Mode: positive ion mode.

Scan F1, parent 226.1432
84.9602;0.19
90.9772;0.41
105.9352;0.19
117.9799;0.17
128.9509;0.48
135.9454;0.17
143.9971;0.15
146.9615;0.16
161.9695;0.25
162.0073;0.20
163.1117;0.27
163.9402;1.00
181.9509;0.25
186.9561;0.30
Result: Best ion formula, uncertain: C12H20NO3+. This ion alone may not settle the call. Much of the strong signal is not assigned to this ion. Retention 180 s.

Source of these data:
Mass spectrometer: Q Exactive
Study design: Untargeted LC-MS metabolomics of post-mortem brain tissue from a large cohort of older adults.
This injection: run type: blank
Title: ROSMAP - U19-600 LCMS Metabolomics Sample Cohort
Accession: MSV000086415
